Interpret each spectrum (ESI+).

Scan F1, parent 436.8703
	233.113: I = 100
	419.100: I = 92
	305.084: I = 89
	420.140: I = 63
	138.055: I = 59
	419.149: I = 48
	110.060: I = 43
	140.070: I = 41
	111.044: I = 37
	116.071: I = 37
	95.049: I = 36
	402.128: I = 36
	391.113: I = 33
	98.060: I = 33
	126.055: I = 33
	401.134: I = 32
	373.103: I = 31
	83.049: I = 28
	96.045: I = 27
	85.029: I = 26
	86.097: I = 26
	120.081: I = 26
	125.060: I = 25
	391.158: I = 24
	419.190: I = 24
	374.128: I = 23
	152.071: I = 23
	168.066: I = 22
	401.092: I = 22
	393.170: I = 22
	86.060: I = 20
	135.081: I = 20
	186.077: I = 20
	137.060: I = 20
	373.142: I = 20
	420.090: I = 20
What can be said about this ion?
Low-mass fragments fit 168.066 C8H10NO3+, 152.071 C8H10NO2+, 140.070 C7H10NO2+, 138.055 C7H8NO2+, 137.060 C8H9O2+, 135.081 C9H11O+, 126.055 C6H8NO2+, 125.060 C7H9O2+, 120.081 C8H10N+, 116.071 C5H10NO2+, 111.044 C6H7O2+, 110.060 C6H8NO+, 98.060 C5H8NO+, 96.045 C5H6NO+, 95.049 C6H7O+, 86.097 C5H12N+, 86.060 C4H8NO+, 85.029 C4H5O2+, 83.049 C5H7O+. Commonly read as 120.081 (phenylalanine immonium), 86.097 (leucine or isoleucine immonium), though other structures fit. RT 0.6 min.

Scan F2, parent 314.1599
	183.102: I = 100 [C10H15O3+]
	99.044: I = 90 [C5H7O2+]
	281.139: I = 49
	165.091: I = 31 [C10H13O2+]
	263.128: I = 27
	281.103: I = 21
	271.129: I = 17
	299.115: I = 16
	263.091: I = 15
	221.117: I = 15 [C13H17O3+]
	298.093: I = 15
	123.081: I = 14 [C8H11O+]
	95.049: I = 13 [C6H7O+]
	245.117: I = 13
	119.086: I = 11 [C9H11+]
	125.060: I = 11 [C7H9O2+]
	181.086: I = 11 [C10H13O3+]
	163.076: I = 11 [C10H11O2+]
	299.150: I = 11
	95.086: I = 10 [C7H11+]
	147.081: I = 10 [C10H11O+]
	217.123: I = 9 [C14H17O2+]
	280.083: I = 9
	139.075: I = 9 [C8H11O2+]
	151.075: I = 8 [C9H11O2+]
	109.065: I = 8 [C7H9O+]
	252.085: I = 8
	270.097: I = 8 [C12H16NO6+]
	177.090: I = 8 [C11H13O2+]
	203.107: I = 8 [C13H15O2+]
	175.076: I = 8
	221.081: I = 8 [C12H13O4+]
	253.070: I = 8
	199.096: I = 8 [C10H15O4+]
	137.096: I = 7 [C9H13O+]
	107.086: I = 7 [C8H11+]
Best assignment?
Best ion formula, uncertain: C15H24NO6+. (p = 0.82). RT 1.4 min.

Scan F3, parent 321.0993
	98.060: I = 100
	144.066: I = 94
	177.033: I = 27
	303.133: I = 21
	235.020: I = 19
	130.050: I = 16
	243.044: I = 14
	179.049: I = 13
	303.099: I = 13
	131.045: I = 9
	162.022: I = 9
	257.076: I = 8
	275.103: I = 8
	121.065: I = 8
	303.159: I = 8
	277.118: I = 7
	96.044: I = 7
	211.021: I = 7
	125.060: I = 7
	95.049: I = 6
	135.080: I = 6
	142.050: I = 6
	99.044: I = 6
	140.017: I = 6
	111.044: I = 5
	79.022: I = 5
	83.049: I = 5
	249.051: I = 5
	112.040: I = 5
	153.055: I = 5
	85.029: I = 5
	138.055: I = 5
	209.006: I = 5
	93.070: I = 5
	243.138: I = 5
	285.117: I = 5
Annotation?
Low-mass fragments fit 142.050 C6H8NO3+, 138.055 C7H8NO2+, 135.080 C9H11O+, 130.050 C5H8NO3+, 125.060 C7H9O2+, 121.065 C8H9O+, 112.040 C5H6NO2+, 111.044 C6H7O2+, 99.044 C5H7O2+, 98.060 C5H8NO+, 96.044 C5H6NO+, 95.049 C6H7O+, 85.029 C4H5O2+, 83.049 C5H7O+. RT 0.9 min.

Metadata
Source given for the study: environmental samples
MS platform: Q Exactive
Study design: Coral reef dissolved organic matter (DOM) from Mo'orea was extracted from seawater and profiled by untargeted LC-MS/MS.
Setting: coral reef, Mo'orea
Material: seawater DOM (PPL extract)
Method: Q Exactive LC-MS/MS, PPL extract
Project: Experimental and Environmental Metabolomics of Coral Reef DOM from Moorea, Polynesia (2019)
